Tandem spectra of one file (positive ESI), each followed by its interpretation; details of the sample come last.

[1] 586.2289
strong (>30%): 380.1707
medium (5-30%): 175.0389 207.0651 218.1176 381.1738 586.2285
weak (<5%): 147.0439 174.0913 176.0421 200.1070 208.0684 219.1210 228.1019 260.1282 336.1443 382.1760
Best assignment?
Ranked ion formulas (unconfirmed): C28H38ClN3NaO7+ (score 0.12, explains 100%). Retention 4.0 min.

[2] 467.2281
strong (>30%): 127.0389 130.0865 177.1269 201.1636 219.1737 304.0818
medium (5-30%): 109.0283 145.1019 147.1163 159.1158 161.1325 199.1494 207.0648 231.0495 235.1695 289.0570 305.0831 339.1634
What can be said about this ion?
Tentative composition C24H35O9+. Estimated probability 0.53. Retention 4.0 min.
Assigned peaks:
  109.0283 C6H5O2+
  127.0389 C6H7O3+
  145.1019 C11H13+
  147.1163 C11H15+
  159.1158 C12H15+
  161.1325 C12H17+
  177.1269 C12H17O+
  201.1636 C15H21+
  207.0648 C11H11O4+
  219.1737 C15H23O+
  231.0495 C9H11O7+
  235.1695 C15H23O2+
  339.1634 C14H27O9+

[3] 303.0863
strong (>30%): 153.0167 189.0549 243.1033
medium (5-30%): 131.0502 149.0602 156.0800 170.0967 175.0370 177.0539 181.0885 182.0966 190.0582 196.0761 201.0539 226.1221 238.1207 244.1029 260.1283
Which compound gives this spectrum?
The ion is C16H15O6+. Retention 4.2 min.

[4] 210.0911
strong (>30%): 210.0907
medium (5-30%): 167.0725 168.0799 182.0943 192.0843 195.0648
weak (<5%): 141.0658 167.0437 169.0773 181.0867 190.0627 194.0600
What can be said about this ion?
Ion C14H12NO+, likely [M+H]+ of C14H11NO; structure open. Retention 4.5 min.

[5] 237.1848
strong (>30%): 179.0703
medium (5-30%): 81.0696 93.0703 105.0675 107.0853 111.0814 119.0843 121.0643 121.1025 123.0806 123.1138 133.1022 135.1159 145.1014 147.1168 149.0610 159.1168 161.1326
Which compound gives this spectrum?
The ion is C15H25O2+. Some main peaks are unassigned, so the spectrum may be mixed. Retention 4.6 min.

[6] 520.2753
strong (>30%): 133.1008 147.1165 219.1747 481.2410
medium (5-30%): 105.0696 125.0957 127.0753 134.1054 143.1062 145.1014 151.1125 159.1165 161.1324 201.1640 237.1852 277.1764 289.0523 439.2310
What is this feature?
Tentative composition C24H42NO11+. Estimated probability 0.80. Retention 4.6 min.
Assigned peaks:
  105.0696 C8H9+
  125.0957 C8H13O+
  127.0753 C7H11O2+
  133.1008 C10H13+
  143.1062 C8H15O2+
  145.1014 C11H13+
  147.1165 C11H15+
  151.1125 C10H15O+
  159.1165 C12H15+
  161.1324 C12H17+
  201.1640 C15H21+
  219.1747 C15H23O+
  237.1852 C15H25O2+
  439.2310 C23H35O8+ loss of CH7NO3

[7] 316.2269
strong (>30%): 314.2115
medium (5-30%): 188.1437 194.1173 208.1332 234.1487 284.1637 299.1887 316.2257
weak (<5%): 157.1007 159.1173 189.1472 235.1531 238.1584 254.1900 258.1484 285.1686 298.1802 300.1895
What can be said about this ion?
Ion C20H30NO2+, likely [M+H]+ of C20H29NO2; structure open. Retention 4.6 min.

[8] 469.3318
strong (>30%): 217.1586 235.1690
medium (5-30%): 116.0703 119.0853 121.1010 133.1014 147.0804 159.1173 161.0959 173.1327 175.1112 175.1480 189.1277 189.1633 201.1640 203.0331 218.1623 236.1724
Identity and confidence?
Tentative composition C30H45O4+. Estimated probability 0.85. Retention 5.1 min.
Assigned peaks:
  119.0853 C9H11+
  121.1010 C9H13+
  133.1014 C10H13+
  147.0804 C10H11O+
  159.1173 C12H15+
  161.0959 C11H13O+
  173.1327 C13H17+
  175.1112 C12H15O+
  175.1480 C13H19+
  189.1277 C13H17O+
  189.1633 C14H21+
  201.1640 C15H21+
  203.0331 C11H7O4+
  217.1586 C15H21O+
  235.1690 C15H23O2+

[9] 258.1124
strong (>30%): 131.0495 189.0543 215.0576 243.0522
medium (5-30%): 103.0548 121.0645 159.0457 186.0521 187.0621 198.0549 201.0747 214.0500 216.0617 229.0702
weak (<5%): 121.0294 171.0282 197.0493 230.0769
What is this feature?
Ion C15H16NO3+, likely [M+H]+ of C15H15NO3; structure open. Estimated probability 0.90. Retention 5.1 min.
Assigned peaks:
  103.0548 C8H7+
  121.0645 C8H9O+
  131.0495 C9H7O+
  187.0621 C11H9NO2+•
  189.0543 C11H9O3+ loss of C4H7N
  198.0549 C12H8NO2+ loss of C3H8O
  214.0500 C12H8NO3+ loss of C3H8
  215.0576 C12H9NO3+•

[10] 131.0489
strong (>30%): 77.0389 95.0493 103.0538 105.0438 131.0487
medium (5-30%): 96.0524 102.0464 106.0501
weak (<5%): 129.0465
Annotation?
The ion is C9H7O+. Retention 5.4 min.

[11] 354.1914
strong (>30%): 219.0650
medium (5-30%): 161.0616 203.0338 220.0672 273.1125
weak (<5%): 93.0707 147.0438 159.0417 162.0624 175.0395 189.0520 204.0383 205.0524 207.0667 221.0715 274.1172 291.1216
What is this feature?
Ion C18H28NO6+, likely [M+NH4]+ of C18H24O6; structure open. Some main peaks are unassigned, so the spectrum may be mixed. Retention 5.7 min.

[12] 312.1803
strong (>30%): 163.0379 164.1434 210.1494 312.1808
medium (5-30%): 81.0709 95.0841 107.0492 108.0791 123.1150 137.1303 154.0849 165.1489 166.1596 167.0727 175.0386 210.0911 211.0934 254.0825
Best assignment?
Tentative composition C16H26NO5+. Estimated probability 0.79. Retention 5.8 min.
Assigned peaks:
  107.0492 C7H7O+
  163.0379 C9H7O3+
  164.1434 C11H18N+
  166.1596 C11H20N+
  167.0727 C12H9N+•
  210.0911 C14H12NO+
  210.1494 C12H20NO2+
  312.1808 C16H26NO5+ (precursor)

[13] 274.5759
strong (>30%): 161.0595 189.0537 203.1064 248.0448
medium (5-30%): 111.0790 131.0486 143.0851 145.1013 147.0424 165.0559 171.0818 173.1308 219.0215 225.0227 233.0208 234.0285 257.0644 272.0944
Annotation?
Unassigned. Retention 5.9 min.

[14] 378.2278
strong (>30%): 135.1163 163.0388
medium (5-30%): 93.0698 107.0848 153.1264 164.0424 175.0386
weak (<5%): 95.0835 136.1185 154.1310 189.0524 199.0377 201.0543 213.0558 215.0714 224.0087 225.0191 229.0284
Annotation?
Ion C21H32NO5+, likely [M+NH4]+ of C21H28O5; structure open. Estimated probability 0.81. Retention 6.4 min.
Structure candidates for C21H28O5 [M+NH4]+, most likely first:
  0.15 7'-O-Ethylmarmi, CCOC(C)(C)C(O)CCC(C)=CCOc1ccc2ccc(=O)oc2c1
  0.09 COC(CCC(C)=CCOc1ccc2ccc(=O)oc2c1)C(C)(C)OC
  0.76 none of these
Assigned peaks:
  93.0698 C7H9+
  107.0848 C8H11+
  135.1163 C10H15+
  153.1264 C10H17O+
  163.0388 C9H7O3+
  175.0386 C10H7O3+
  201.0543 C12H9O3+

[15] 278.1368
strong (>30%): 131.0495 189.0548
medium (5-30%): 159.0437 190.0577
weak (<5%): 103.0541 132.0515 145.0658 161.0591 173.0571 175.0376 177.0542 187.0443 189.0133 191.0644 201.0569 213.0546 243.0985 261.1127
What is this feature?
Tentative composition C15H20NO4+. Estimated probability 0.71. Retention 9.4 min.
Assigned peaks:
  103.0541 C8H7+
  131.0495 C9H7O+
  159.0437 C10H7O2+
  161.0591 C10H9O2+
  189.0548 C11H9O3+ loss of C4H11NO

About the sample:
Source given for the study: food metagenome
MS platform: maXis
Extract: ethanol
Method: dilution 1x
Data set: GFOP - Food - Plate16 fruit/veg
Tags: Global FoodOmics, GFOP, food, fruit, vegetable, metabolome
